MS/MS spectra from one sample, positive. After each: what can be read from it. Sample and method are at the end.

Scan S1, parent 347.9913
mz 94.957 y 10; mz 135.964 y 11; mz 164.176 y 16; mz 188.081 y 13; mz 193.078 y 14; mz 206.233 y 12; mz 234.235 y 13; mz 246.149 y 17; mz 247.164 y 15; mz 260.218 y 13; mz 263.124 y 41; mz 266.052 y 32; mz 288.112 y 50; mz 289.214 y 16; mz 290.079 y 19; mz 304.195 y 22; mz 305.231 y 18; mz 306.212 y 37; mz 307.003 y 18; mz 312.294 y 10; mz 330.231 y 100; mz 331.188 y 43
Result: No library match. Formula: undetermined. Retention 5366 s.

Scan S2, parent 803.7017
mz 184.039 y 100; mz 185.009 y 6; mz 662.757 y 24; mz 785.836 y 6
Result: The ion is C46H96N2O6P+. This scan alone may not settle the call. Retention 3822 s.

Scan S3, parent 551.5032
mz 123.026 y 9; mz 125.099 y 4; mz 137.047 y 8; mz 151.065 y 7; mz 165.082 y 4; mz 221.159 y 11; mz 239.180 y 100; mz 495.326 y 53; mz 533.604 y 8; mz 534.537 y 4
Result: The ion is C35H67O4+. Class: Glycerolipids. This scan alone may not settle the call. Confidence 0.98. Retention 3666 s.
Assigned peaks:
  239.180 C18H23+

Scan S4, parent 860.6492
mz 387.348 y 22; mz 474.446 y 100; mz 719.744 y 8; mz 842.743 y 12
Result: The ion is C51H91NO7P+. This scan alone may not settle the call. Confidence 0.91. Retention 3832 s.
Assigned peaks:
  387.348 C23H47O4+

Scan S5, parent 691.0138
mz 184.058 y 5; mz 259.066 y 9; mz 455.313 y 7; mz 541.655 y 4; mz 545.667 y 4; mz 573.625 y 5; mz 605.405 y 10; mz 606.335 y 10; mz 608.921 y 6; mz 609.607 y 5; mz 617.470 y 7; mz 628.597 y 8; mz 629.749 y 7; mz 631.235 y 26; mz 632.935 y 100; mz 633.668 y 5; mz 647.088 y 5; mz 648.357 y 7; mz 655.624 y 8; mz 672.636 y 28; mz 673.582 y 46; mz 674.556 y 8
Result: Likely inorganic or metal-containing ion. This scan alone may not settle the call. Confidence 0.78. Retention 5316 s.

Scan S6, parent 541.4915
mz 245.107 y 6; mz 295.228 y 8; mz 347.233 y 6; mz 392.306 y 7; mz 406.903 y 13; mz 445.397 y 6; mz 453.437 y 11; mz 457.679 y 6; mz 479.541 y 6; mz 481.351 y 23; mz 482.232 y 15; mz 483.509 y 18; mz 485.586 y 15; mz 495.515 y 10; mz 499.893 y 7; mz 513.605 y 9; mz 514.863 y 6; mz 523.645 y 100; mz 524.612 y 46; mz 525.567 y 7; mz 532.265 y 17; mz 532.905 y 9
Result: Best ion formula, uncertain: C32H65N2O4+. This scan alone may not settle the call. Much of the strong signal is not assigned to this ion. Retention 2718 s.

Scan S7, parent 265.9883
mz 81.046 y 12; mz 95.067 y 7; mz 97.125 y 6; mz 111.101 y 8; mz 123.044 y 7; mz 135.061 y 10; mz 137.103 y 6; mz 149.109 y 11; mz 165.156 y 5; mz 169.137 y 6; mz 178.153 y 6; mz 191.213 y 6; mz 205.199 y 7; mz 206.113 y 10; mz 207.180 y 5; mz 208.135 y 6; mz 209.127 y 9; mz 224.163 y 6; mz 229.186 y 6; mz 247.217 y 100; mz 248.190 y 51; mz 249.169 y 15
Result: Likely inorganic or metal-containing ion. This scan alone may not settle the call. Confidence 0.78. Retention 5080 s.

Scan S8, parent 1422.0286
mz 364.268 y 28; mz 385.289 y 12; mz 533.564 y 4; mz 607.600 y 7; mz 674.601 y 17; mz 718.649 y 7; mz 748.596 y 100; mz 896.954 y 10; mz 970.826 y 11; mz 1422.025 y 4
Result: Best ion formula, uncertain: C78H148N2NaO14P2+. This ion alone may not settle the call. Much of the strong signal is not assigned to this ion. Retention 3300 s.

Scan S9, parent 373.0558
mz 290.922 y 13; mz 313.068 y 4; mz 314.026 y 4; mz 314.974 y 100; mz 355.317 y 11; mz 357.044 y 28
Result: Likely inorganic or metal-containing ion. This scan alone may not settle the call. Confidence 0.78. Retention 4868 s.

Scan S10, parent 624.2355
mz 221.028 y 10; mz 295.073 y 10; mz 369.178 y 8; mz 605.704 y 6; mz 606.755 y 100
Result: Likely siloxane background ion. This scan alone may not settle the call. Confidence 0.93. Retention 3727 s.

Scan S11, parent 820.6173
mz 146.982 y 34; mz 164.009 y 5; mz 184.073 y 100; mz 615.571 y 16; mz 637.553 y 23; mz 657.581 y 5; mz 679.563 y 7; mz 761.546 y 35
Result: Best ion formula, uncertain: C46H88NNaO7P+. This ion alone may not settle the call. Confidence 0.63. Retention 3609 s.
Assigned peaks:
  146.982 C2H5NaO4P+
  164.009 C2H8NNaO4P+
  761.546 C43H79NaO7P+ (C3H9N lost)

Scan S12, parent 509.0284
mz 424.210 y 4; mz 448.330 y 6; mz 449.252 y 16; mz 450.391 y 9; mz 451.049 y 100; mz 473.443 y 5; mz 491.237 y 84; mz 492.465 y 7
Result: Likely inorganic or metal-containing ion. This scan alone may not settle the call. Confidence 0.78. Retention 4660 s.

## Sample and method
Sample origin: Homo sapiens
Instrument: LTQ Orbitrap Velos
This injection: time: 12 hours; method: lipidomics, positive mode; material: Calu-3 2B4 cells; treatment: MERS-CoV delta16 mutant infection
Study: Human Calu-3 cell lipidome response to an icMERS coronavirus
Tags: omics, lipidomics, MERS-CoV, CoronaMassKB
